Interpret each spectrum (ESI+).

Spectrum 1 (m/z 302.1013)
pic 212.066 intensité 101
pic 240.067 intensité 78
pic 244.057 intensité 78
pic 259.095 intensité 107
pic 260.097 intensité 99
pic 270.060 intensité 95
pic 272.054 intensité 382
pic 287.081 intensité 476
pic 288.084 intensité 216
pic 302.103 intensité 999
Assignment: The ion is C16H16NO5+. A better scan would help confirm this. Eluted at 4.9 min.

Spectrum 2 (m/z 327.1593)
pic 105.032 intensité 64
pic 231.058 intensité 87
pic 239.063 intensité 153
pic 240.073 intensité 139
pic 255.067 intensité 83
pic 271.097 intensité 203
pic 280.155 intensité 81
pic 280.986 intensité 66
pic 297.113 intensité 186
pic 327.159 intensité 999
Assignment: Likely formula C20H22O4 ([M+H]+, ion C20H23O4+). Eluted at 4.9 min.

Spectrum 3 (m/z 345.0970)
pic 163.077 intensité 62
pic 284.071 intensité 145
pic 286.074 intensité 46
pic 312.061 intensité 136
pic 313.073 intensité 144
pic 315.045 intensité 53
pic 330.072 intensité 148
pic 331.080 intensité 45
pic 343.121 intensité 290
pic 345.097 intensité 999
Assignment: The ion is C18H17O7+. A better scan would help confirm this. Eluted at 5.0 min.

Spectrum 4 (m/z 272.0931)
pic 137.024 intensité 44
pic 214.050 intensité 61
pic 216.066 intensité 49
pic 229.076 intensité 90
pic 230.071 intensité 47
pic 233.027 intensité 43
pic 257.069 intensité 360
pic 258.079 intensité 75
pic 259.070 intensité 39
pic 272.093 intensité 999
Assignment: Likely formula C15H13NO4 ([M+H]+, ion C15H14NO4+). A better scan would help confirm this. (p = 0.71). Eluted at 5.0 min.
Ranked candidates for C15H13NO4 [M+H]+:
- 1-(4,7-dimethoxyfuro[2,3-b]quinolin-2-yl)ethanone, COc1ccc2c(OC)c3cc(C(C)=O)oc3nc2c1 (0.12)
- not listed (0.88)
Annotated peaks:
- m/z 272.093 C15H14NO4+ precursor
- m/z 216.066 C12H10NO3+
- m/z 214.050 C12H8NO3+
- m/z 137.024 C7H5O3+

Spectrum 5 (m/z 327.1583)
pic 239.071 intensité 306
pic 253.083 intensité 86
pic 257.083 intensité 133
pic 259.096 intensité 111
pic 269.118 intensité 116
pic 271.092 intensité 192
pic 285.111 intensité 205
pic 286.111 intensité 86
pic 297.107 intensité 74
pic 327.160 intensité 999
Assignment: Likely formula C20H22O4 ([M+H]+, ion C20H23O4+). Eluted at 5.0 min.

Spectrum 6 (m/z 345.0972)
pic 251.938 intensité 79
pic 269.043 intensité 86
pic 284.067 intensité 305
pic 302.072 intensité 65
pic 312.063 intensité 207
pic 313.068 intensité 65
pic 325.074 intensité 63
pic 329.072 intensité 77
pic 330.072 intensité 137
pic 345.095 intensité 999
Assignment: Likely formula C18H16O7 ([M+H]+, ion C18H17O7+). Eluted at 5.0 min.

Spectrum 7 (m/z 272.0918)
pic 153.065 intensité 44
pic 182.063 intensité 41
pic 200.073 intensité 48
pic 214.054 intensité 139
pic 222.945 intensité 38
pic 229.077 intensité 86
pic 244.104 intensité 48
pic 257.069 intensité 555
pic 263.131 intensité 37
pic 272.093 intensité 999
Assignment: Likely formula C15H13NO4 ([M+H]+, ion C15H14NO4+). A better scan would help confirm this. (p = 0.75). Eluted at 5.0 min.

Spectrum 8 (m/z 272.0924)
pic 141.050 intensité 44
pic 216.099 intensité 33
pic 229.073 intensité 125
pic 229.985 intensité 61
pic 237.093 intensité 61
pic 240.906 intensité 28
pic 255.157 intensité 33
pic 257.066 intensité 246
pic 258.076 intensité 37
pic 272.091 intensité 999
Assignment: Ion formula probably C15H14NO4+. (p = 0.52). Eluted at 5.0 min.
Annotated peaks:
- m/z 272.091 C15H14NO4+ precursor
- m/z 258.076 C14H12NO4+

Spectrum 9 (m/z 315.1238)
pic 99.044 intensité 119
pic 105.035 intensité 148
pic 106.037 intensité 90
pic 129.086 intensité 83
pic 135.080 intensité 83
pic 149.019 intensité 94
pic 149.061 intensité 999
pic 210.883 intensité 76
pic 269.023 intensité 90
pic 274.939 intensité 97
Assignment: The ion is C18H19O5+. A better scan would help confirm this. Much of the strong signal is not assigned to this ion. Eluted at 5.1 min.

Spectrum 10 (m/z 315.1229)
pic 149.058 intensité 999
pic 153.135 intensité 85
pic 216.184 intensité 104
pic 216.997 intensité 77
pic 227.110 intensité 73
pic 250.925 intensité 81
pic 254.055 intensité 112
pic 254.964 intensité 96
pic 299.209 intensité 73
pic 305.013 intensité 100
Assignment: The ion is C18H19O5+. A better scan would help confirm this. Much of the strong signal is not assigned to this ion. Eluted at 5.1 min.

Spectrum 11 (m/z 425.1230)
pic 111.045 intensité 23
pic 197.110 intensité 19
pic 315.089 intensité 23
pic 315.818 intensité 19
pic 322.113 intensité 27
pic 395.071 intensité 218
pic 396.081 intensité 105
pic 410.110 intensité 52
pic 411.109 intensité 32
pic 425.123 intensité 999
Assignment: Ion formula probably C21H22NaO8+. (p = 0.69). Eluted at 5.2 min.
Annotated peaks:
- m/z 425.123 C21H22NaO8+ precursor
- m/z 395.071 C19H16NaO8+

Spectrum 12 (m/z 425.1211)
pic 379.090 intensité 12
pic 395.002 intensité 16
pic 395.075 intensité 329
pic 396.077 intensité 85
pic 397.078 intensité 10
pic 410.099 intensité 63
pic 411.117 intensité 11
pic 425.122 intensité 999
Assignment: Likely formula C21H22O8 ([M+Na]+, ion C21H22NaO8+). A better scan would help confirm this. (p = 0.78). Eluted at 5.2 min.
Annotated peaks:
- m/z 425.122 C21H22NaO8+ precursor
- m/z 395.075 C19H16NaO8+

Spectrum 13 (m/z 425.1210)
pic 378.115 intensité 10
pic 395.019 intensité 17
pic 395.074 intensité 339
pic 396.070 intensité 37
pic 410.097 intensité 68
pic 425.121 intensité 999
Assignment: Likely formula C21H22O8 ([M+Na]+, ion C21H22NaO8+). A better scan would help confirm this. (p = 0.76). Eluted at 5.3 min.
Annotated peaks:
- m/z 425.121 C21H22NaO8+ precursor
- m/z 395.074 C19H16NaO8+

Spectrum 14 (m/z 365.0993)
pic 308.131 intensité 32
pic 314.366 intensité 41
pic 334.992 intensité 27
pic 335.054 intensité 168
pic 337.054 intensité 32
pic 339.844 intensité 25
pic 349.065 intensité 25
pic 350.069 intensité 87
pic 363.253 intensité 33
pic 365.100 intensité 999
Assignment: Ion formula probably C19H18NaO6+. Eluted at 5.3 min.

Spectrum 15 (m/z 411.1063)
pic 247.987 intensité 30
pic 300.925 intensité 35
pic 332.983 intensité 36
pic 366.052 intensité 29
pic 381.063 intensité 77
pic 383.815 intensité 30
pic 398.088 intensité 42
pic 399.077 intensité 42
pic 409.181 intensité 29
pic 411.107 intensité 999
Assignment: Ion formula probably C20H20NaO8+. A better scan would help confirm this. Eluted at 5.3 min.

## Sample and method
Species: Citrus sinensis
Instrument: maXis 4G
Study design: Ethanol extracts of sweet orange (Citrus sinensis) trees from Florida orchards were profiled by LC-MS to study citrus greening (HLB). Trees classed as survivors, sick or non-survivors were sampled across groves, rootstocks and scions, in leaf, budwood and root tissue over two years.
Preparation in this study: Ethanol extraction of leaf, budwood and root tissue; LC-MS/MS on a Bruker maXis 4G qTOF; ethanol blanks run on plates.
This injection: disease rating: 1; health: Survivor; setting: orchard grove; material: Budwood; genotype: rootstock Swingle; extract: ethanol; strain: Hamlin scion
Study: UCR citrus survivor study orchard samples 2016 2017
